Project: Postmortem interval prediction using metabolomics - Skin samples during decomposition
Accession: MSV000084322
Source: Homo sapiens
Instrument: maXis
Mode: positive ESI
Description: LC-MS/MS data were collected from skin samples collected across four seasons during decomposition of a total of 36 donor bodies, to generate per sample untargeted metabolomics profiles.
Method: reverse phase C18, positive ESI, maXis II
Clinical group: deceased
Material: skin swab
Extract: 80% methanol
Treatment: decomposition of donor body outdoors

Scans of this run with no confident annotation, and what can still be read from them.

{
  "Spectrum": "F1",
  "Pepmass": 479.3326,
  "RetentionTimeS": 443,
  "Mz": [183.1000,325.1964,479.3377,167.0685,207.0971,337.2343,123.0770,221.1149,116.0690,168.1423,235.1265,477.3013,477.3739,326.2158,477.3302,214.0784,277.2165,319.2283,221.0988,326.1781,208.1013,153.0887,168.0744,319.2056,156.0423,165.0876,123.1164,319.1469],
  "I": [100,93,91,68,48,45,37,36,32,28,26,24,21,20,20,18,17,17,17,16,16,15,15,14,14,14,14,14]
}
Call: Likely formula C26H48O6 ([M+Na]+, ion C26H48NaO6+). A better scan would help confirm this. (p = 0.78).
Annotated peaks: 479.3377 precursor | 325.1964 C16H30NaO5+ loss of C10H18O | 207.0971 C10H16NaO3+ | 167.0685 C7H12NaO3+ | 165.0876 C8H14NaO2+ | 153.0887 C7H14NaO2+ | 123.1164 C9H15+ | 123.0770 C6H12NaO+

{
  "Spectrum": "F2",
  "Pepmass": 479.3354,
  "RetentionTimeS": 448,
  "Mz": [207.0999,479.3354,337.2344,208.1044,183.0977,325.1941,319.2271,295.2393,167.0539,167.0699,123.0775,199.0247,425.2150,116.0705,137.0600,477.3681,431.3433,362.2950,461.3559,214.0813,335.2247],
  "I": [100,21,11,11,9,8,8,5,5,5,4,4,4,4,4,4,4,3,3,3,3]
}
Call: Likely formula C26H48O6 ([M+Na]+, ion C26H48NaO6+). (p = 0.80).
Annotated peaks: 479.3354 precursor | 319.2271 C18H32NaO3+ loss of C8H16O3 | 183.0977 C8H16NaO3+ | 167.0699 C9H11O3+ | 167.0539 C5H11O6+ | 123.0775 C6H12NaO+

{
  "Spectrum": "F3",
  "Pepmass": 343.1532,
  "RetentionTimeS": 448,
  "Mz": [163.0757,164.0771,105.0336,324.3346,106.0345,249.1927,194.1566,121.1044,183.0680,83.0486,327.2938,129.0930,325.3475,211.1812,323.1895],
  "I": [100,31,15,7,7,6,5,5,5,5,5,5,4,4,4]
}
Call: Tentatively Di(propylene glycol) dibenzoate, CC(COCC(C)OC(=O)c1ccccc1)OC(=O)c1ccccc1 (C20H22O5, [M+H]+). A better scan would help confirm this. (p = 0.59).
Candidates for C20H22O5 [M+H]+, with the chance of each: Di(propylene glycol) dibenzoate, CC(COCC(C)OC(=O)c1ccccc1)OC(=O)c1ccccc1 0.59 | 3-(3-benzoyloxypropoxy)propyl benzoate, O=C(OCCCOCCCOC(=O)c1ccccc1)c1ccccc1 0.07 | 2-(2-benzoyloxypropoxy)propyl benzoate, CC(COC(=O)c1ccccc1)OCC(C)OC(=O)c1ccccc1 0.06 | something else 0.28
Annotated peaks: 163.0757 C10H11O2+ loss of C10H12O3 | 105.0336 C7H5O+ | 83.0486 C5H7O+

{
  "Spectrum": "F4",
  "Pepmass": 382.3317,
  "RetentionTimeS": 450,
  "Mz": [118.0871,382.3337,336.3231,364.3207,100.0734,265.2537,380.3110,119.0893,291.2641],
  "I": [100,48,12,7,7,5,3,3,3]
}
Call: Tentatively the lipid FA 18:1 amide of valine (C23H43NO3, [M+H]+). A better scan would help confirm this. (p = 0.53).
Annotated peaks: 382.3337 precursor | 364.3207 C23H42NO2+ loss of H2O | 336.3231 C22H42NO+ loss of CH2O2 | 265.2537 C18H33O+ loss of C5H11NO2 | 118.0871 C5H12NO2+

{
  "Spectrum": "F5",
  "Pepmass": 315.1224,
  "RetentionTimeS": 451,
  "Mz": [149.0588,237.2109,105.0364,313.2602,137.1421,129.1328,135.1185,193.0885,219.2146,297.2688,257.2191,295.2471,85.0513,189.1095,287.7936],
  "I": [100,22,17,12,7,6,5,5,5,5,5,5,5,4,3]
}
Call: Tentatively Diethylene glycol dibenzoate, O=C(OCCOCCOC(=O)c1ccccc1)c1ccccc1 (C18H18O5, [M+H]+). (p = 0.57).
Candidates for C18H18O5 [M+H]+, with the chance of each: Diethylene glycol dibenzoate, O=C(OCCOCCOC(=O)c1ccccc1)c1ccccc1 0.57 | something else 0.43
Annotated peaks: 149.0588 C9H9O2+ loss of C9H10O3 | 135.1185 C10H15+ loss of C8H4O5

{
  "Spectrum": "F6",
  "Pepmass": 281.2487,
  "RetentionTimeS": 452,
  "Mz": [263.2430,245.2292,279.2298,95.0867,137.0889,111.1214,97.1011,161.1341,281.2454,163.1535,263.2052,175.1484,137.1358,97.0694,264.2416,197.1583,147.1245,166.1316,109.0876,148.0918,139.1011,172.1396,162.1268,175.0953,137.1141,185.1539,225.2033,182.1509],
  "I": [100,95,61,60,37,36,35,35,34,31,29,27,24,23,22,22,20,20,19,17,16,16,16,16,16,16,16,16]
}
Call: Best ion formula, uncertain: C18H33O2+. Much of the strong signal is not assigned to this ion.

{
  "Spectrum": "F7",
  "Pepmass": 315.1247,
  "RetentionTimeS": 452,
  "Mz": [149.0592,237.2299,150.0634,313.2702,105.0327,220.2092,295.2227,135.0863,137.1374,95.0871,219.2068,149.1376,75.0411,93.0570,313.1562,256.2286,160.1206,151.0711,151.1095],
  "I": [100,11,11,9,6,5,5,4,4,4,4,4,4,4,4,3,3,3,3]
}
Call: [M+H]+ of C18H18O5; a weak lead is Diethylene glycol dibenzoate, O=C(OCCOCCOC(=O)c1ccccc1)c1ccccc1 or something close to it. (p = 0.57).
Candidates for C18H18O5 [M+H]+, with the chance of each: Diethylene glycol dibenzoate, O=C(OCCOCCOC(=O)c1ccccc1)c1ccccc1 0.43 | something else 0.57
Annotated peaks: 149.0592 C9H9O2+ loss of C9H10O3 | 105.0327 C7H5O+ | 95.0871 C7H11+

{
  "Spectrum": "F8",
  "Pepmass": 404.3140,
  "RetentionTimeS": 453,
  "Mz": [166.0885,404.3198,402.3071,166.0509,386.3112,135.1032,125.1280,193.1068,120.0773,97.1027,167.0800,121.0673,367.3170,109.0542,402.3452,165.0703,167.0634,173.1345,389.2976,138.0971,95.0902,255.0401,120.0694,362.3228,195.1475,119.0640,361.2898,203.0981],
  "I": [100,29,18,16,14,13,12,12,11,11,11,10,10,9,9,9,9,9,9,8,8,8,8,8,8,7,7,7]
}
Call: Best ion formula, uncertain: C25H42NO3+. Much of the strong signal is not assigned to this ion.

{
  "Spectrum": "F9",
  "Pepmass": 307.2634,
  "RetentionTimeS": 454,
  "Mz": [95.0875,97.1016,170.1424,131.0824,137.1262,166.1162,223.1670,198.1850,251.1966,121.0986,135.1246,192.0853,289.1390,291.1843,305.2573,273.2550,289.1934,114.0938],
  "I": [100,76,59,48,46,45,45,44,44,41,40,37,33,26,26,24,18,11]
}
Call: Composition C20H35O2+; not identified further. A better scan would help confirm this. Much of the strong signal is not assigned to this ion.

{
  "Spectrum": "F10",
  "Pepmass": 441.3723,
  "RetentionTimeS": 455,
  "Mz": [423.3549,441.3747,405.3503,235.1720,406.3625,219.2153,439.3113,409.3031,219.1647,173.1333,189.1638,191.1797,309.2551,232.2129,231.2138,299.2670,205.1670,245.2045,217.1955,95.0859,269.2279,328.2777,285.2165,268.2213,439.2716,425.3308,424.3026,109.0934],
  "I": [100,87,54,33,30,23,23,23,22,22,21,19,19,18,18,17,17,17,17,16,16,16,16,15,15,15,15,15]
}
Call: Best ion formula, uncertain: C30H49O2+.

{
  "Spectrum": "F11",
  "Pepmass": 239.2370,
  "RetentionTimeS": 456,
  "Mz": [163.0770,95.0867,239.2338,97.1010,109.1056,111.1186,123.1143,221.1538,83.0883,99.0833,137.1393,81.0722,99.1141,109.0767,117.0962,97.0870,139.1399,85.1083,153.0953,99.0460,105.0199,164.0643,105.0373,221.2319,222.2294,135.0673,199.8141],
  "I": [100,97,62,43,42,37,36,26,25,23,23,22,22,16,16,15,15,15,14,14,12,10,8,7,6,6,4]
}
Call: Fragments with one fitting formula: 111.1186 C8H15+, 97.1010 C7H13+, 95.0867 C7H11+.

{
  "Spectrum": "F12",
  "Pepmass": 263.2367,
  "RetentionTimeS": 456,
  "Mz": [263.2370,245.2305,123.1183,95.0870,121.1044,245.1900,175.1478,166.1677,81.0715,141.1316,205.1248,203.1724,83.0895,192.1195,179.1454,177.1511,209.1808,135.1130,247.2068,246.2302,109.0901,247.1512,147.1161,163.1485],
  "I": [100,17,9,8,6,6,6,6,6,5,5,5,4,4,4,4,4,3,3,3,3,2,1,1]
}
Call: Best ion formula, uncertain: C18H31O+.

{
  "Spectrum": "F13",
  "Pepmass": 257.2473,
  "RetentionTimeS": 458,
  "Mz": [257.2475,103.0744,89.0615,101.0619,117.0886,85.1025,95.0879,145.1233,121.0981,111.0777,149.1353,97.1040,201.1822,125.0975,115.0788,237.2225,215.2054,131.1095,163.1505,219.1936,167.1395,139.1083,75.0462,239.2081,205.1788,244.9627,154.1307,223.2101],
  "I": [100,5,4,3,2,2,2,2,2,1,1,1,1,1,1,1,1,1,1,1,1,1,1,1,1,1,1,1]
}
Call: Composition C16H33O2+; not identified further.

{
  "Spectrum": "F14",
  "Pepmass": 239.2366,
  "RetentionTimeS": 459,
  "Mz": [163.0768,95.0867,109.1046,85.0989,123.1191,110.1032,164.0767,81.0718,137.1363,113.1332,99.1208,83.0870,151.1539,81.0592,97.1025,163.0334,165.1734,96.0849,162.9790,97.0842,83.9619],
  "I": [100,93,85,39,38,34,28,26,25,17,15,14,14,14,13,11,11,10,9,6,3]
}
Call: Composition C16H31O+; not identified further. A better scan would help confirm this. Much of the strong signal is not assigned to this ion.

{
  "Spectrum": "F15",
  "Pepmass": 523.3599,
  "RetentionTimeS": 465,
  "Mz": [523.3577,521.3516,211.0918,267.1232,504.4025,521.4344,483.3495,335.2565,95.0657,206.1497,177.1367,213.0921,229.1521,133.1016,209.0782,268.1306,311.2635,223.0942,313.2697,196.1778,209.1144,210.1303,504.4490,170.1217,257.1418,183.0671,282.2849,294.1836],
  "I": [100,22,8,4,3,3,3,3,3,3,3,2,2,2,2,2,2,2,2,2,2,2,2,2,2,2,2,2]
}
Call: Composition C28H52NaO7+; not identified further. Another ion of the same compound would help confirm this.
